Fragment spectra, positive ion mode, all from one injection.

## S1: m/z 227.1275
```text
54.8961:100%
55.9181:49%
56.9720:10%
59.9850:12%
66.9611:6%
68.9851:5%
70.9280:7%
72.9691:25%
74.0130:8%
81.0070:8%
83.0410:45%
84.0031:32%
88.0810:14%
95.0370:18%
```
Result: Ion formula C12H19O4+; adduct and structure open. This scan alone may not settle the call. Some main peaks are unassigned, so the spectrum may be mixed. RT 29.7 min.

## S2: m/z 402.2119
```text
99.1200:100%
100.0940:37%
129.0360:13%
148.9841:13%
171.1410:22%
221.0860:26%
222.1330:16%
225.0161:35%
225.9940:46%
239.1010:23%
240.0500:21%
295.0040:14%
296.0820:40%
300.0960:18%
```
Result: Likely siloxane background ion. This scan alone may not settle the call. Estimated probability 0.93. RT 29.7 min.

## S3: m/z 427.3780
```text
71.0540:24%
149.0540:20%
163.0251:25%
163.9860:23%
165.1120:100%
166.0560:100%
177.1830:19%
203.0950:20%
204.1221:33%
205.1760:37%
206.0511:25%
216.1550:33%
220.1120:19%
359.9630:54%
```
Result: Best ion formula, uncertain: C26H51O4+. Some main peaks are unassigned, so the spectrum may be mixed. RT 29.7 min.

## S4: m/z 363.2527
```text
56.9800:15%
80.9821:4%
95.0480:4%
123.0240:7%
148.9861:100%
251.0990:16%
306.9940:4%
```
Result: Best ion formula, uncertain: C22H35O4+. This scan alone may not settle the call. Some main peaks are unassigned, so the spectrum may be mixed. RT 29.7 min.

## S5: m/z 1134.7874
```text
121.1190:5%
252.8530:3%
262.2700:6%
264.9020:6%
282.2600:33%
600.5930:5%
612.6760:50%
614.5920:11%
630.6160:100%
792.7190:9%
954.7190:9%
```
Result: Ion C60H112NO18+, likely [M+H]+ of C60H111NO18; structure open. Estimated probability 0.74. RT 29.7 min.
Chance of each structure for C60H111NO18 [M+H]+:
- CCCCCCCCC=CCCCCCCCCCCCCCC(=O)NC(COC1OC(CO)C(OC2OC(CO)C(OC3OC(CO)C(O)C(O)C3O)C(O)C2O)C(O)C1O)C(O)C=CCCCCCCCCCCCCC (19%)
- iGb3Cer d18:1/24:1, CCCCCCCCC=CCCCCCCCCCCCCCC(=O)NC(COC1OC(CO)C(OC2OC(CO)C(O)C(OC3OC(CO)C(O)C(O)C3O)C2O)C(O)C1O)C(O)C=CCCCCCCCCCCCCC (6%)
- none of these (75%)
Fragment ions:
- 630.6160: C42H80NO2+

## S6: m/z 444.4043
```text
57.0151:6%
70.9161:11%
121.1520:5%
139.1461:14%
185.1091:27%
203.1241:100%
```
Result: Ion formula C26H54NO4+; adduct and structure open. This scan alone may not settle the call. Some main peaks are unassigned, so the spectrum may be mixed. RT 29.7 min.

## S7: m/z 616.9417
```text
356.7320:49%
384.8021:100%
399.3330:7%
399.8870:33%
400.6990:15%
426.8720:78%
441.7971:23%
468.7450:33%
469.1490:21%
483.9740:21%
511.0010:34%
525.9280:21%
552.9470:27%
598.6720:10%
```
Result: Likely inorganic or metal-containing ion. Estimated probability 0.65. RT 29.7 min.

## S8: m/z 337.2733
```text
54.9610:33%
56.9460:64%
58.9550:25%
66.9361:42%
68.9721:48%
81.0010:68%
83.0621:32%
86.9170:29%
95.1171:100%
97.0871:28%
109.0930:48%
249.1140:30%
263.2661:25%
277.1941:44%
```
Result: Ion formula C21H37O3+; adduct and structure open. Possibly formed in the source. Some main peaks are unassigned, so the spectrum may be mixed. RT 29.7 min.

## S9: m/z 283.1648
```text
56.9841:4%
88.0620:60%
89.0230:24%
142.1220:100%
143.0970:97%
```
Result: Best ion formula, uncertain: C14H23N2O4+. This scan alone may not settle the call. Estimated probability 0.72. RT 29.7 min.
Chance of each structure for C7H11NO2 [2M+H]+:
- 1-morpholin-4-ylprop-2-en-1-one, C=CC(=O)N1CCOCC1 (24%)
- none of these (76%)
Fragment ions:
- 89.0230: C3H5O3+
- 142.1220: C8H16NO+

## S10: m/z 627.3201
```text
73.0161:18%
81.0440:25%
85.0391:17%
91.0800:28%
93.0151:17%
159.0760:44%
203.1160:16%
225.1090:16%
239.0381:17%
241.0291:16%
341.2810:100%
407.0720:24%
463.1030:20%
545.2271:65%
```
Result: Formula: undetermined. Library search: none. RT 29.7 min.

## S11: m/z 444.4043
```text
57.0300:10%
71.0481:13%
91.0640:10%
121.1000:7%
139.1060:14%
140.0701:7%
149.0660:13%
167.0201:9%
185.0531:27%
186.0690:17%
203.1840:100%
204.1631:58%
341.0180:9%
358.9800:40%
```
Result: Best ion formula, uncertain: C26H54NO4+. Some main peaks are unassigned, so the spectrum may be mixed. RT 29.7 min.

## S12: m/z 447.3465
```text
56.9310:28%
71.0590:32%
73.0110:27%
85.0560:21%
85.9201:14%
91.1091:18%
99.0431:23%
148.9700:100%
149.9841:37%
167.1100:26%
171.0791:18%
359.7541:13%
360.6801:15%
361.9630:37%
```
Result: Best ion formula, uncertain: C28H47O4+. Some main peaks are unassigned, so the spectrum may be mixed. RT 29.7 min.

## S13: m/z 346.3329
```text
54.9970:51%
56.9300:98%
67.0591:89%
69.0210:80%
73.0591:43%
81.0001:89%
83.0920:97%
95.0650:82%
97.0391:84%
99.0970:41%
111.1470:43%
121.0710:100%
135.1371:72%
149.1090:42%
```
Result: Formula: undetermined. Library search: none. RT 29.7 min.

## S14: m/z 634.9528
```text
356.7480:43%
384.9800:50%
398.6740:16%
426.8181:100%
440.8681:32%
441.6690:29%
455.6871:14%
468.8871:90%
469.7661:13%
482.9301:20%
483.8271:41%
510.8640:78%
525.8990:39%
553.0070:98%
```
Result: Likely inorganic or metal-containing ion. Estimated probability 0.65. RT 29.7 min.

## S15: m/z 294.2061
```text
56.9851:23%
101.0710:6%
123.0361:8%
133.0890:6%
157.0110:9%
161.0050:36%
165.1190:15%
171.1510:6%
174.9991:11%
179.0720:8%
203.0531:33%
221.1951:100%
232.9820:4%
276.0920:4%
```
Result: Best ion formula, uncertain: C17H28NO3+. This scan alone may not settle the call. Some main peaks are unassigned, so the spectrum may be mixed. RT 29.7 min.

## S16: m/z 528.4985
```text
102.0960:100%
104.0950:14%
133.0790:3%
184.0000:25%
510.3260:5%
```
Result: Best ion formula, uncertain: C32H66NO4+. Some main peaks are unassigned, so the spectrum may be mixed. RT 29.7 min.

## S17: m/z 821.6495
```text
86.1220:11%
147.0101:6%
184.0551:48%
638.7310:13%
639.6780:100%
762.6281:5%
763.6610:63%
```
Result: Ion formula C46H91N2NaO6P+; adduct and structure open. This scan alone may not settle the call. RT 29.8 min.

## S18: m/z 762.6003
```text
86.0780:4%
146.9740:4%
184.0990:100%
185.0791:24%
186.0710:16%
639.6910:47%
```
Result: Best ion formula, uncertain: C42H85NO8P+. Some main peaks are unassigned, so the spectrum may be mixed. RT 29.8 min.

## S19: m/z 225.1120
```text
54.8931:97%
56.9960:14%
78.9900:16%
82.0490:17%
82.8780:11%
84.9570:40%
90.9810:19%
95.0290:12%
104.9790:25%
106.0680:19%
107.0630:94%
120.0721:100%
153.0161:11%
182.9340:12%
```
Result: Ion formula C12H17O4+; adduct and structure open. This scan alone may not settle the call. Some main peaks are unassigned, so the spectrum may be mixed. RT 29.8 min.

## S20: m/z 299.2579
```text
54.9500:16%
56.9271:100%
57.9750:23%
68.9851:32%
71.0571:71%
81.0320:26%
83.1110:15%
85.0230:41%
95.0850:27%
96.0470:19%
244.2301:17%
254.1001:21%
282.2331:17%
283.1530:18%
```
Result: Best ion formula, uncertain: C18H35O3+. Some main peaks are unassigned, so the spectrum may be mixed. RT 29.8 min.

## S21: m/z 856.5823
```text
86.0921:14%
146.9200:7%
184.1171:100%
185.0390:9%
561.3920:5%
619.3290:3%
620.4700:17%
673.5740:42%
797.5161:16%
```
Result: Best ion formula, uncertain: C48H84NNaO8P+. Some main peaks are unassigned, so the spectrum may be mixed. RT 29.8 min.

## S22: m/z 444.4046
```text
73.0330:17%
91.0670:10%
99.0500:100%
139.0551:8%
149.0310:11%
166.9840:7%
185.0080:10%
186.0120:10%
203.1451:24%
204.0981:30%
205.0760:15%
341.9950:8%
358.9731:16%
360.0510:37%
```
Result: Ion formula C26H54NO4+; adduct and structure open. This scan alone may not settle the call. Some main peaks are unassigned, so the spectrum may be mixed. RT 29.8 min.

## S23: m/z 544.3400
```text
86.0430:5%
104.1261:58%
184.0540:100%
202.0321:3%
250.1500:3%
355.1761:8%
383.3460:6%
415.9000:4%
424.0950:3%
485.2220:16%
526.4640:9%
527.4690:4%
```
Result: Best ion formula, uncertain: C28H51NO7P+. This scan alone may not settle the call. Some main peaks are unassigned, so the spectrum may be mixed. RT 29.8 min.

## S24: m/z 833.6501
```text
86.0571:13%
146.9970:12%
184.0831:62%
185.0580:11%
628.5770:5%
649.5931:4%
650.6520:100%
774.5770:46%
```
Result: Best ion formula, uncertain: C47H91N2NaO6P+. This scan alone may not settle the call. Estimated probability 0.88. RT 29.8 min.
Fragment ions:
- 184.0831: C8H12N2O3+•
- 628.5770: C38H79NO3P+
- 774.5770: C44H82NNaO6P+ (loss of C3H9N)

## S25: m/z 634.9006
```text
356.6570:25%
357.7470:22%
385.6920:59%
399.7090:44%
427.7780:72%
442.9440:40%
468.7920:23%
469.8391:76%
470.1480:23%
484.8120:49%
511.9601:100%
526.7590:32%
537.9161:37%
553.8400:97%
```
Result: Likely inorganic or metal-containing ion. Estimated probability 0.65. RT 29.8 min.

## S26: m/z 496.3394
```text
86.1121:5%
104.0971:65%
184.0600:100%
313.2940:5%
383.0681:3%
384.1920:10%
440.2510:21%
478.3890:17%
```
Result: Best ion formula, uncertain: C24H51NO7P+. RT 29.8 min.

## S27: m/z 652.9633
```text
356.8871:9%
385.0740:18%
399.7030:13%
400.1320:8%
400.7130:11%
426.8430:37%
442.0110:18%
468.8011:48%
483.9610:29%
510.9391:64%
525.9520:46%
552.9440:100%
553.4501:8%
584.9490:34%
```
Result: Likely inorganic or metal-containing ion. Estimated probability 0.65. RT 29.8 min.

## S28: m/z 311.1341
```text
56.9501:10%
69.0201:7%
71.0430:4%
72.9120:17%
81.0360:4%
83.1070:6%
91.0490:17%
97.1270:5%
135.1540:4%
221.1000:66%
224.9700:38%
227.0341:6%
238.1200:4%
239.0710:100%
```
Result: Likely siloxane background ion. This scan alone may not settle the call. Estimated probability 0.93. RT 29.8 min.

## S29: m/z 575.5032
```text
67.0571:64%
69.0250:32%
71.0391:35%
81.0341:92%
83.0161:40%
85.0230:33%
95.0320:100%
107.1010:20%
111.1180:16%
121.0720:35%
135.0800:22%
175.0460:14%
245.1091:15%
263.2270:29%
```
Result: Formula: undetermined. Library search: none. RT 29.8 min.

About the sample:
Species: Homo sapiens
Instrument: Orbitrap Eclipse
Method: MS/MS in quadrupole linear ion trap
Material: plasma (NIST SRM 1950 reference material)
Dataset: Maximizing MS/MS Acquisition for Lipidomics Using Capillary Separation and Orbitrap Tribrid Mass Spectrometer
